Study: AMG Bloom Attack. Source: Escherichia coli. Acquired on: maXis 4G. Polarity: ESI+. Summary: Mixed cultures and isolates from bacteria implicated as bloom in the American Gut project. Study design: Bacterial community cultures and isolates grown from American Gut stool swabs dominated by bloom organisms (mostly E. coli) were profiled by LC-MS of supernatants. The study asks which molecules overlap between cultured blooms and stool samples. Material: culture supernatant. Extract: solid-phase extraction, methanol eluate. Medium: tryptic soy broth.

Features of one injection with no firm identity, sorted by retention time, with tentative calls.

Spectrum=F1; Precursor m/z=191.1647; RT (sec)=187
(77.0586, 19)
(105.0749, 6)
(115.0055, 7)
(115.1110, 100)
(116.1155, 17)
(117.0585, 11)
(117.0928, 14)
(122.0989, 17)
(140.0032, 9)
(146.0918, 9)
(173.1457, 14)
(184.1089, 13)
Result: Ion C10H23O3+, likely [M+H]+ of C10H22O3; structure open. Class: Organooxygen compounds. A better scan would help confirm this.
Annotated peaks: 115.1110 C7H15O+ (loss of C3H8O2) | 77.0586 C3H9O2+ (loss of C7H14O)

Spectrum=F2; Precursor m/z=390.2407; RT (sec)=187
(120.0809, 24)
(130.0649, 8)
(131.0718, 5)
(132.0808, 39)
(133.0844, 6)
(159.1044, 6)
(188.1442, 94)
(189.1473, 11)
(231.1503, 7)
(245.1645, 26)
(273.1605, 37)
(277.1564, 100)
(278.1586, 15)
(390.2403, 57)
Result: Best ion formula, uncertain: C21H32N3O4+.
Annotated peaks: 273.1605 C16H21N2O2+ (loss of C5H11NO2) | 245.1645 C15H21N2O+ (loss of C6H11NO3) | 231.1503 C14H19N2O+ (loss of C7H13NO3) | 188.1442 C13H18N+ | 132.0808 C9H10N+ | 131.0718 C6H11O3+ | 130.0649 C9H8N+ | 120.0809 C8H10N+

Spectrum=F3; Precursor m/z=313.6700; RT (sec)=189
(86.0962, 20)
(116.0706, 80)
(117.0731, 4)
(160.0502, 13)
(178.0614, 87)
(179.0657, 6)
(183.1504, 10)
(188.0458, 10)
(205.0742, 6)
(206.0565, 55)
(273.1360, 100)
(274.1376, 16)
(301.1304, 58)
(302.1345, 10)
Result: Fragments with one fitting formula: 86.0962 C5H12N+. Possible markers: 86.0962 (leucine or isoleucine immonium).

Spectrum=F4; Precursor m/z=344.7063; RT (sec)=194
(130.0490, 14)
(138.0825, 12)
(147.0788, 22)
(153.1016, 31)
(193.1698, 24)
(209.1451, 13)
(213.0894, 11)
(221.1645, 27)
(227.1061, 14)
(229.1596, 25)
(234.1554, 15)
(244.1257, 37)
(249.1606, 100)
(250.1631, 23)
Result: Not annotated.

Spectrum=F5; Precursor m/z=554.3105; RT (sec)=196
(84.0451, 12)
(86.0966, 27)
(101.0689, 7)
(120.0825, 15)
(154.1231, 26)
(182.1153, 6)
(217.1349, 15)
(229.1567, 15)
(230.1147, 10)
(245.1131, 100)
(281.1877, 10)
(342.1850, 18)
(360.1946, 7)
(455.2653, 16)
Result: Fragments with one fitting formula: 86.0966 C5H12N+, 84.0451 C4H6NO+. Possible markers: 86.0966 (leucine or isoleucine immonium).

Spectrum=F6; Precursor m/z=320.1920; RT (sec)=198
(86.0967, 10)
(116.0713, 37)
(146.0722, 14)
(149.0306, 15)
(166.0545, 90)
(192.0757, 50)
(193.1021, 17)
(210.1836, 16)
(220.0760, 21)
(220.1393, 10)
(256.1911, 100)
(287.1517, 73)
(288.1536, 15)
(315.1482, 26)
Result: Ion C15H30NO4S+, likely [M+H]+ of C15H29NO4S; structure open. A better scan would help confirm this.
Annotated peaks: 256.1911 C14H26NO3+ (loss of CH4OS) | 210.1836 C13H24NO+ (loss of C2H6O3S) | 166.0545 C5H12NO3S+ (loss of C10H18O) | 116.0713 C5H10NO2+ | 86.0967 C5H12N+

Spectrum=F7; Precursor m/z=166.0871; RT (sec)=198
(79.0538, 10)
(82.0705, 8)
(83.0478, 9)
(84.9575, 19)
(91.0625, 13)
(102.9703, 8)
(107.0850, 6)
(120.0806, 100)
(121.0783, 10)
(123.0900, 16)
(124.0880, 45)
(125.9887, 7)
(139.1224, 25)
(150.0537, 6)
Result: Ion C9H12NO2+, likely [M+H]+ of C9H11NO2; structure open.
Annotated peaks: 150.0537 C8H8NO2+ (loss of CH4) | 120.0806 C8H10N+ (loss of CH2O2) | 107.0850 C8H11+ (loss of CHNO2) | 83.0478 C5H7O+ (loss of C4H5NO) | 79.0538 C6H7+ (loss of C3H5NO2)

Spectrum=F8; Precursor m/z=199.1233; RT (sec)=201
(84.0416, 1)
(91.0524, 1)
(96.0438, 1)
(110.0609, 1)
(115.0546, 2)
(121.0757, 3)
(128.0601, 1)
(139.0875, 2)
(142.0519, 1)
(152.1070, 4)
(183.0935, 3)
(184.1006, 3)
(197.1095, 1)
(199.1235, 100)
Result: Ion C13H15N2+, likely [M+H]+ of C13H14N2; structure open.

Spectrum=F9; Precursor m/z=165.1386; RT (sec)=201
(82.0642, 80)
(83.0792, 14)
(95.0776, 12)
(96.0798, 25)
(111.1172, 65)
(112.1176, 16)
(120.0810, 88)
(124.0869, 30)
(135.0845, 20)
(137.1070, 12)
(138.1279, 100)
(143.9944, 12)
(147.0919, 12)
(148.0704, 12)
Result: Ion C10H17N2+, likely [M+H]+ of C10H16N2; structure open.
Annotated peaks: 138.1279 C9H16N+ (loss of HCN) | 137.1070 C8H13N2+ (loss of C2H4) | 120.0810 C8H10N+ (loss of C2H7N) | 111.1172 C8H15+ (loss of C2H2N2) | 96.0798 C6H10N+ (loss of C4H7N) | 82.0642 C5H8N+ (loss of C5H9N)
Structure candidates for C10H16N2 [M+H]+, most likely first: 2,5-diisocyano-2,4-dimethylhexane, [C-]#[N+]C(C)C(C)CC(C)(C)[N+]#[C-] 18% | 2-[(E)-but-2-enyl]piperidine-2-carbonitrile, CC=CCC1(C#N)CCCCN1 7% | 2-(dimethylamino)octa-4,7-dienenitrile, C=CCC=CCC(C#N)N(C)C 4% | something else 71%

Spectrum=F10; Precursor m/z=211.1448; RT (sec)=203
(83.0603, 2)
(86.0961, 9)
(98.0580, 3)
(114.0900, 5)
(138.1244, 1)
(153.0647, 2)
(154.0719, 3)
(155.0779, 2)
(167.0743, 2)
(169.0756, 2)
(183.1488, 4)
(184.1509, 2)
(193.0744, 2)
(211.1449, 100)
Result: [M+H]+ of C11H18N2O2; a weak lead is Cyclo(proline-leucine), CC(C)CC1NC(=O)C2CCCN2C1=O or something close to it.

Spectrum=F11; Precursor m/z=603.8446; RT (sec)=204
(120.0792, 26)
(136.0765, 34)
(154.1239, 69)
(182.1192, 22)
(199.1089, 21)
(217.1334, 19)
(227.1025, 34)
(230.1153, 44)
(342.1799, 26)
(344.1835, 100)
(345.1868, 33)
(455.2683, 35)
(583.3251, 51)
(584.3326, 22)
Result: Fragments with one fitting formula: 154.1239 C9H16NO+.

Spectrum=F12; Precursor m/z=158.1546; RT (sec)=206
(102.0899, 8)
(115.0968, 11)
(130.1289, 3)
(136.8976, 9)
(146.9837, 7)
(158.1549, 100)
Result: Best ion formula, uncertain: C9H20NO+.

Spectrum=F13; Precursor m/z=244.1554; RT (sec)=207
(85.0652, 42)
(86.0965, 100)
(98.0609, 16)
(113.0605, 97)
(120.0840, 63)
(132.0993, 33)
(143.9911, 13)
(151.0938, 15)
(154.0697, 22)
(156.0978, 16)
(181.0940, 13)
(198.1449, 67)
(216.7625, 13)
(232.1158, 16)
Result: Best ion formula, uncertain: C12H22NO4+. Much of the strong signal is not assigned to this ion.

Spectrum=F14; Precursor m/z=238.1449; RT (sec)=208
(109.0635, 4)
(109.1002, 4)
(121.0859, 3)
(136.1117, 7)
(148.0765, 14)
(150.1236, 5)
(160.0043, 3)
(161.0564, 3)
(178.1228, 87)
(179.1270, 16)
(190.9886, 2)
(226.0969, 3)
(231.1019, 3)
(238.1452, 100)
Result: Ion C13H20NO3+, likely [M+H]+ of C13H19NO3; structure open. A better scan would help confirm this.
Annotated peaks: 238.1452 C13H20NO3+ precursor | 178.1228 C11H16NO+ (loss of C2H4O2) | 148.0765 C9H10NO+ (loss of C4H10O2) | 136.1117 C9H14N+ (loss of C4H6O3) | 109.1002 C8H13+ (loss of C5H7NO3) | 109.0635 C7H9O+ (loss of C6H11NO2)

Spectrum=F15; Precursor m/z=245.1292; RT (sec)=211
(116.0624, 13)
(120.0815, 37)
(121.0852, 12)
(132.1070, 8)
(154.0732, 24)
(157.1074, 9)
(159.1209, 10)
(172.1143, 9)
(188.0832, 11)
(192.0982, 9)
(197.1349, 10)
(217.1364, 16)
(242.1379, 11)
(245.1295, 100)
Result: Best ion formula, uncertain: C14H17N2O2+.

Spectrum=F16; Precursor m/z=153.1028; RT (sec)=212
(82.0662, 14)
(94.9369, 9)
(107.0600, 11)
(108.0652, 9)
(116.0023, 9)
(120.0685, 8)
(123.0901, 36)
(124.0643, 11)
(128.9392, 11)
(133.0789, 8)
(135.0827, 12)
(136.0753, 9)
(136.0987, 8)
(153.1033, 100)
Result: Ion C8H13N2O+, likely [M+H]+ of C8H12N2O; structure open. A better scan would help confirm this.
Annotated peaks: 153.1033 C8H13N2O+ precursor | 136.0753 C8H10NO+ (loss of NH3) | 123.0901 C7H11N2+ (loss of CH2O) | 107.0600 C6H7N2+ (loss of C2H6O) | 82.0662 C5H8N+ (loss of C3H5NO)

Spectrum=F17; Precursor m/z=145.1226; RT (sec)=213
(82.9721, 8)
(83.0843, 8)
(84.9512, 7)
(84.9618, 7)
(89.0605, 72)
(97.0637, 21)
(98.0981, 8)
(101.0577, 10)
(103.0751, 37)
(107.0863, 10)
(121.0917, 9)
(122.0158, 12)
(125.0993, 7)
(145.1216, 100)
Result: Ion C8H17O2+, likely [M+H]+ of C8H16O2; structure open.
Annotated peaks: 145.1216 C8H17O2+ precursor | 103.0751 C5H11O2+ (loss of C3H6) | 97.0637 C6H9O+ (loss of C2H8O) | 83.0843 C6H11+ (loss of C2H6O2)
Structure candidates for C8H16O2 [M+H]+, most likely first: octanoate, CCCCCCCC(=O)O 38% | Methyl heptanoate, CCCCCCC(=O)OC 17% | Hexyl acetate, CCCCCCOC(C)=O 13% | something else 32%

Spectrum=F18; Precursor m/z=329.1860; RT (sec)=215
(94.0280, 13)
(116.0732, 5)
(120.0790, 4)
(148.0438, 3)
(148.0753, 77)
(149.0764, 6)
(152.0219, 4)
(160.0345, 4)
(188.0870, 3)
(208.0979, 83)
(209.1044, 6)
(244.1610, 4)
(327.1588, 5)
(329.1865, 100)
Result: Best ion formula, uncertain: C19H25N2O3+.
Annotated peaks: 329.1865 C19H25N2O3+ precursor | 208.0979 C11H14NO3+ (loss of C8H11N) | 148.0753 C9H10NO+ (loss of C10H15NO2) | 94.0280 C5H4NO+

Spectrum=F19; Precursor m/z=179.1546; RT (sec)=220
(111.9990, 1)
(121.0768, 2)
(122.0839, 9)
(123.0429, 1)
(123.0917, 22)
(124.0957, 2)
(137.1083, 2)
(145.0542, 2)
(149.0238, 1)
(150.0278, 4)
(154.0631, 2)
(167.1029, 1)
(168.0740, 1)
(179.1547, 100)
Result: Ion C11H19N2+, likely [M+H]+ of C11H18N2; structure open. A better scan would help confirm this.
Annotated peaks: 179.1547 C11H19N2+ precursor | 137.1083 C8H13N2+ (loss of C3H6) | 123.0917 C7H11N2+ (loss of C4H8) | 121.0768 C7H9N2+ (loss of C4H10)
Structure candidates for C11H18N2 [M+H]+, most likely first: Cc1cnc(C)c(CCC(C)C)n1 28% | 5-Isopentyl-2,3-dimethylpyrazine, Cc1ncc(CCC(C)C)nc1C 6% | 3,5-dimethyl-2-(3-methylbutyl)pyrazine, Cc1cnc(CCC(C)C)c(C)n1 4% | 2,5-Dimethyl-3-(2-methylbutyl)pyrazine, CCC(C)Cc1nc(C)cnc1C 3% | something else 59%

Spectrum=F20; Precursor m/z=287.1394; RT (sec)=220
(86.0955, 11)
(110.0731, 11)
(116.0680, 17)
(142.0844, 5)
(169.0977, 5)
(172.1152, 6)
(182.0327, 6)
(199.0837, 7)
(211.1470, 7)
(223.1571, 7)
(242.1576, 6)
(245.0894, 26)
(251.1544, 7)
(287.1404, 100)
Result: Best ion formula, uncertain: C16H19N2O3+.

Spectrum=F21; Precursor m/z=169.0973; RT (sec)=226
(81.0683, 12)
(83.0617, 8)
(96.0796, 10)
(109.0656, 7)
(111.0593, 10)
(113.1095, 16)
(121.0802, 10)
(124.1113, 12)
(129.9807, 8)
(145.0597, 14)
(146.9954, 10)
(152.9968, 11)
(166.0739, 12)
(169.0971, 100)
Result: Best ion formula, uncertain: C8H13N2O2+. This ion alone may not settle the call.

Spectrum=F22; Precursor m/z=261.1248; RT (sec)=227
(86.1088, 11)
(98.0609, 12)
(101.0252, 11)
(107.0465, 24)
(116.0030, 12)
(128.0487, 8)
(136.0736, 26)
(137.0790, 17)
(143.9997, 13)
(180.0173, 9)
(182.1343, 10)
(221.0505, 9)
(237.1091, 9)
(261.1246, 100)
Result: Best ion formula, uncertain: C14H17N2O3+. A better scan would help confirm this.

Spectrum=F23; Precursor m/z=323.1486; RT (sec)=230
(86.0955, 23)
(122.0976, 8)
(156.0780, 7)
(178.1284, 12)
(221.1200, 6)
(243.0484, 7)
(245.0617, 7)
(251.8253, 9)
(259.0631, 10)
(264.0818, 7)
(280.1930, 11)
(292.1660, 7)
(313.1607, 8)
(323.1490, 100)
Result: Fragments with one fitting formula: 122.0976 C8H12N+, 86.0955 C5H12N+. Possible markers: 86.0955 (leucine or isoleucine immonium).

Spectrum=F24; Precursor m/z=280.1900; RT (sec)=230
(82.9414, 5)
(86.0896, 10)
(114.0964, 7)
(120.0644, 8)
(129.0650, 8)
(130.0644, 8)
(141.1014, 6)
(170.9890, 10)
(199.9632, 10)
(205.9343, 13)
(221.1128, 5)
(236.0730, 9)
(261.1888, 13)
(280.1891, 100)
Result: Composition C14H27NNaO3+; not identified further. This ion alone may not settle the call.

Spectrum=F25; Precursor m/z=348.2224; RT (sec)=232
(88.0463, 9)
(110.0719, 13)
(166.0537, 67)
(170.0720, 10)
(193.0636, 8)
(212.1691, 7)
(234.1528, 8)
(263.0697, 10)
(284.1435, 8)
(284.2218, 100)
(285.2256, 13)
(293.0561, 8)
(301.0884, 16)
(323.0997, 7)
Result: Ion C17H34NO4S+, likely [M+H]+ of C17H33NO4S; structure open. A better scan would help confirm this.
Annotated peaks: 284.2218 C16H30NO3+ (loss of CH4OS) | 234.1528 C11H24NO2S+ (loss of C6H10O2) | 166.0537 C5H12NO3S+ (loss of C12H22O)

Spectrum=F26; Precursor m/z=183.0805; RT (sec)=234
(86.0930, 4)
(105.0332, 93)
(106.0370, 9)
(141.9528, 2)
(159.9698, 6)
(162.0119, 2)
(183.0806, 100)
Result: [M+H]+ of C13H10O; best candidate, uncertain: Benzophenone, O=C(c1ccccc1)c1ccccc1. A better scan would help confirm this.
Annotated peaks: 183.0806 C13H11O+ precursor | 105.0332 C7H5O+ (loss of C6H6)
Structure candidates for C13H10O [M+H]+, most likely first: Benzophenone, O=C(c1ccccc1)c1ccccc1 70% | 1-phenylhepta-3,5-diyn-1-one, CC#CC#CCC(=O)c1ccccc1 6% | 2-cyclopenta-2,4-dien-1-ylidene-1-phenylethanone, O=C(C=C1C=CC=C1)c1ccccc1 4% | C=C1C=CC=C1C(=O)c1ccccc1 (in silico) 3% | something else 17%

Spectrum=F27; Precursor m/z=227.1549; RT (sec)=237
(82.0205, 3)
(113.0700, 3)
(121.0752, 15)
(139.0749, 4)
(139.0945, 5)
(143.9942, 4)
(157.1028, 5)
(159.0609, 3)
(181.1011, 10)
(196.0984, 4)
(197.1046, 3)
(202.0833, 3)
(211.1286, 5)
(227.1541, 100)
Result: Best ion formula, uncertain: C15H19N2+.

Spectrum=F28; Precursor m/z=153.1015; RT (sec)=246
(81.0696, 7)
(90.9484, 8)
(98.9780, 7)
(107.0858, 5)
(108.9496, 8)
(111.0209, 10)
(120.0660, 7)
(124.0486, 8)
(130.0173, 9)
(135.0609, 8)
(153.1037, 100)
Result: Best ion formula, uncertain: C8H13N2O+. A better scan would help confirm this.

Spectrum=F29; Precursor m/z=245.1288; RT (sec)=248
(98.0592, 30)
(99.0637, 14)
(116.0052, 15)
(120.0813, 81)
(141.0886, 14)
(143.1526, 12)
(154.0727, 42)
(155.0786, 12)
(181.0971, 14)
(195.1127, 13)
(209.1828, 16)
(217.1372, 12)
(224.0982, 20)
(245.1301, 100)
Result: [M+H]+ of C14H16N2O2; a weak lead is cyclo(L-Phe-D-Pro), O=C1NC(Cc2ccccc2)C(=O)N2CCCC12 or something close to it.
